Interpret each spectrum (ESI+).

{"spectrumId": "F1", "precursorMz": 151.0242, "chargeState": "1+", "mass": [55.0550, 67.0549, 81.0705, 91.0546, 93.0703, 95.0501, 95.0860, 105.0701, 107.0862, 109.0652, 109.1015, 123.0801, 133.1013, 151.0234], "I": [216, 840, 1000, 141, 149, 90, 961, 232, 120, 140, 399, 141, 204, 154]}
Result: Unassigned. Elutes at 12.3 min.

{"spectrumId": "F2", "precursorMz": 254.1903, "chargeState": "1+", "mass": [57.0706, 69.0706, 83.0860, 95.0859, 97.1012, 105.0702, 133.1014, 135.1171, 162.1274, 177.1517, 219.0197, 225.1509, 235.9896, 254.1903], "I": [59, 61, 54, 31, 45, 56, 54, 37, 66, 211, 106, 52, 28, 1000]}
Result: Best ion formula, uncertain: C18H24N+. Elutes at 12.4 min.
Peak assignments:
- 57.0706 C4H9+
- 69.0706 C5H9+
- 83.0860 C6H11+
- 95.0859 C7H11+
- 97.1012 C7H13+
- 105.0702 C8H9+
- 133.1014 C10H13+
- 135.1171 C10H15+
- 162.1274 C11H16N+
- 177.1517 C12H19N+•
- 225.1509 C16H19N+•
- 254.1903 C18H24N+ (precursor)

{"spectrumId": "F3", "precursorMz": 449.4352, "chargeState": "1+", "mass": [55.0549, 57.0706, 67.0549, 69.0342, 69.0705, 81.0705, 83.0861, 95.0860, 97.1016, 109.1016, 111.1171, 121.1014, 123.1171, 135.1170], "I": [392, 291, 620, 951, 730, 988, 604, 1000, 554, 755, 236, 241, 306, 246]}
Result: Best ion formula, uncertain: C30H57O2+. Elutes at 12.6 min.
Peak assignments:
- 55.0549 C4H7+
- 57.0706 C4H9+
- 67.0549 C5H7+
- 69.0342 C4H5O+
- 69.0705 C5H9+
- 81.0705 C6H9+
- 83.0861 C6H11+
- 95.0860 C7H11+
- 97.1016 C7H13+
- 109.1016 C8H13+
- 111.1171 C8H15+
- 121.1014 C9H13+
- 123.1171 C9H15+
- 135.1170 C10H15+

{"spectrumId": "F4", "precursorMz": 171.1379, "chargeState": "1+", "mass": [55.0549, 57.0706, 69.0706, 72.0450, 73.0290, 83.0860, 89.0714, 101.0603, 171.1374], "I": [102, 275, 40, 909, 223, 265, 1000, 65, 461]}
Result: Ion C10H19O2+, likely [M+H]+ of C10H18O2; structure open. Elutes at 12.6 min.

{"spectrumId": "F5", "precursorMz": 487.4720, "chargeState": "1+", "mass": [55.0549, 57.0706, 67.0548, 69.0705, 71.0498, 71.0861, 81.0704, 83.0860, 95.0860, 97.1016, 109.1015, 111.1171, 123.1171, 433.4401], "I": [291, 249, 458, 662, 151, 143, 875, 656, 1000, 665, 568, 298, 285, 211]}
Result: [M+H]+ of C30H62O4; a weak lead is triacontane-1,3,27,29-tetrol, CC(O)CC(O)CCCCCCCCCCCCCCCCCCCCCCCC(O)CCO or something close to it. Elutes at 12.6 min.
Possible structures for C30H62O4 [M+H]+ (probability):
- triacontane-1,3,27,29-tetrol, CC(O)CC(O)CCCCCCCCCCCCCCCCCCCCCCCC(O)CCO 0.26
- not listed 0.74
Peak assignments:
- 55.0549 C4H7+
- 57.0706 C4H9+
- 67.0548 C5H7+
- 69.0705 C5H9+
- 71.0498 C4H7O+
- 71.0861 C5H11+
- 81.0704 C6H9+
- 83.0860 C6H11+
- 95.0860 C7H11+
- 97.1016 C7H13+
- 109.1015 C8H13+
- 111.1171 C8H15+
- 123.1171 C9H15+
- 433.4401 C30H57O+

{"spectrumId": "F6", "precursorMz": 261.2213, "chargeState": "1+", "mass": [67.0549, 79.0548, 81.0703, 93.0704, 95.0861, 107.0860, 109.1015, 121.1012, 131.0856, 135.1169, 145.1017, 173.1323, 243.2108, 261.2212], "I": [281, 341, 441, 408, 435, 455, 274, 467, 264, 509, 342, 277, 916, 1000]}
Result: Tentatively the lipid FA 18:3 (C18H30O2, [M+H-H2O]+). Elutes at 12.9 min.
Peak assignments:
- 67.0549 C5H7+
- 79.0548 C6H7+
- 81.0703 C6H9+
- 93.0704 C7H9+
- 95.0861 C7H11+
- 107.0860 C8H11+
- 109.1015 C8H13+
- 121.1012 C9H13+
- 131.0856 C10H11+
- 135.1169 C10H15+
- 145.1017 C11H13+
- 173.1323 C13H17+
- 243.2108 C18H27+
- 261.2212 C18H29O+ (precursor)

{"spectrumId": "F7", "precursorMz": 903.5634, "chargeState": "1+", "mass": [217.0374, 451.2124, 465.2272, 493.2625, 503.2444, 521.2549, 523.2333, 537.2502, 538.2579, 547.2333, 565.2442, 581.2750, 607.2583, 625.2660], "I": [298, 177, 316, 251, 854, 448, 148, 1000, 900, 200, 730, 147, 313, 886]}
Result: [M+H]+ of C55H74N4O7; a weak lead is C=Cc1c(C)c2cc3nc(c4c5nc(cc6[nH]c(cc1[nH]2)c(C)c6CC)C(C)=C5C(=O)OC4(O)C(=O)OC)C(CCC(=O)OCC=C(C)CCCC(C)CCCC(C)CCCC(C)C)C3C or something close to it. Elutes at 13.3 min.
Possible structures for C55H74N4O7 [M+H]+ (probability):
- C=Cc1c(C)c2cc3nc(c4c5nc(cc6[nH]c(cc1[nH]2)c(C)c6CC)C(C)=C5C(=O)OC4(O)C(=O)OC)C(CCC(=O)OCC=C(C)CCCC(C)CCCC(C)CCCC(C)C)C3C 0.60
- not listed 0.40
Peak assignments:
- 217.0374 C11H7NO4+•
- 523.2333 C28H33N3O7+•
- 537.2502 C32H33N4O4+
- 538.2579 C29H36N3O7+
- 547.2333 C30H33N3O7+•
- 565.2442 C33H33N4O5+
- 625.2660 C35H37N4O7+

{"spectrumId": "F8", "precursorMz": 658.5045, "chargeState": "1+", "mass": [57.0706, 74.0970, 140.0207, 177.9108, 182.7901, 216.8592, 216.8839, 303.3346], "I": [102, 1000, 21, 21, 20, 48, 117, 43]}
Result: Candidate ion formulas, none certain: C40H68NO6+, score 0.53. If C40H68NO6+: fragment formulas: 74.0970 C4H12N+, 57.0706 C4H9+. Elutes at 13.7 min.

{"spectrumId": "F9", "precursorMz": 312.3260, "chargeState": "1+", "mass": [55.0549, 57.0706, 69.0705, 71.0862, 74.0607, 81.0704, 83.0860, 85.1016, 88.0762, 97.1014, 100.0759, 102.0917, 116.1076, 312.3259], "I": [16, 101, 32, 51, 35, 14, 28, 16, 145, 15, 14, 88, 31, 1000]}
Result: [M+H]+ of C20H41NO; a weak lead is Icosanamide, CCCCCCCCCCCCCCCCCCCC(N)=O or something close to it. Elutes at 13.8 min.
Possible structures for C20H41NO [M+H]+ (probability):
- Icosanamide, CCCCCCCCCCCCCCCCCCCC(N)=O 0.35
- not listed 0.65
Peak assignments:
- 55.0549 C4H7+
- 57.0706 C4H9+
- 69.0705 C5H9+
- 71.0862 C5H11+
- 74.0607 C3H8NO+
- 81.0704 C6H9+
- 83.0860 C6H11+
- 85.1016 C6H13+
- 88.0762 C4H10NO+
- 97.1014 C7H13+
- 100.0759 C5H10NO+
- 102.0917 C5H12NO+
- 116.1076 C6H14NO+
- 312.3259 C20H42NO+ (precursor)

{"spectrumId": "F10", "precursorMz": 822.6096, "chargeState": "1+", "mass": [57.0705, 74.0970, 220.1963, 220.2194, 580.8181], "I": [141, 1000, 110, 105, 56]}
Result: By mass alone: 74.0970 C4H12N+, 57.0705 C4H9+. Elutes at 14.0 min.

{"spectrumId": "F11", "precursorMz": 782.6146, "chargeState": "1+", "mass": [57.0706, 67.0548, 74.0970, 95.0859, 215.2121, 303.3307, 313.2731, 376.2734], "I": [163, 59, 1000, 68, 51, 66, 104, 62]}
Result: By mass alone: 95.0859 C7H11+, 74.0970 C4H12N+, 67.0548 C5H7+, 57.0706 C4H9+. Elutes at 14.1 min.

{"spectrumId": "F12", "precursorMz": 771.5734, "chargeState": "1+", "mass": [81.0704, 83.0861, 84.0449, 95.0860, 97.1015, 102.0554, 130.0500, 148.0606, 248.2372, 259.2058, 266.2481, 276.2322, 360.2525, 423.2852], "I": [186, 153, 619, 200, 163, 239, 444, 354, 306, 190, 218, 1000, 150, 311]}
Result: Ion C42H79N2O10+, likely [M+H]+ of C42H78N2O10; structure open. Elutes at 14.4 min.
Peak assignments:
- 81.0704 C6H9+
- 83.0861 C6H11+
- 84.0449 C4H6NO+
- 95.0860 C7H11+
- 97.1015 C7H13+
- 102.0554 C4H8NO2+
- 130.0500 C5H8NO3+
- 148.0606 C5H10NO4+
- 248.2372 C17H30N+
- 259.2058 C18H27O+
- 266.2481 C17H32NO+
- 276.2322 C18H30NO+
- 423.2852 C23H39N2O5+

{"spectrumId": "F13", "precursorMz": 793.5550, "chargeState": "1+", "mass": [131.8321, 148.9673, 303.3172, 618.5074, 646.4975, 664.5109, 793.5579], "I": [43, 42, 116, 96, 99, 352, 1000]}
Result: Best ion formula, uncertain: C42H78N2NaO10+. Another ion of the same compound would help confirm this. Elutes at 14.5 min.

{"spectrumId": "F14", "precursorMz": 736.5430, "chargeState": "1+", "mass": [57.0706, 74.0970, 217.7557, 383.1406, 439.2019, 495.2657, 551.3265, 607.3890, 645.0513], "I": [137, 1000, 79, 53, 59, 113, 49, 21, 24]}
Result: By mass alone: 74.0970 C4H12N+, 57.0706 C4H9+. Elutes at 14.8 min.

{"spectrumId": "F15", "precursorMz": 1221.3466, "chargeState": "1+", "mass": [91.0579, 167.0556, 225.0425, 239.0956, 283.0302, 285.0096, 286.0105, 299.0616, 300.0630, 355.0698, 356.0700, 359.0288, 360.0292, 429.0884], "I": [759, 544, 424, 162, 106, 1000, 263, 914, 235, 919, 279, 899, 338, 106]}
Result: Reads as siloxane background ion. Elutes at 15.1 min.

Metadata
Organism: Scytonema hofmannii PCC 7110
Instrument: Q Exactive HF
Preparation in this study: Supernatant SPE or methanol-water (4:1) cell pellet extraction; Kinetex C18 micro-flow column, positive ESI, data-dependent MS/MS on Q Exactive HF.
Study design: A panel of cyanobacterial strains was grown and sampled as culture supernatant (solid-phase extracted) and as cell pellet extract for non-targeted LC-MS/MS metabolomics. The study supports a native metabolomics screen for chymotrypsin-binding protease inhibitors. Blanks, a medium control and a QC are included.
Extract: methanol-water (4:1)
Material: cell pellet
Method: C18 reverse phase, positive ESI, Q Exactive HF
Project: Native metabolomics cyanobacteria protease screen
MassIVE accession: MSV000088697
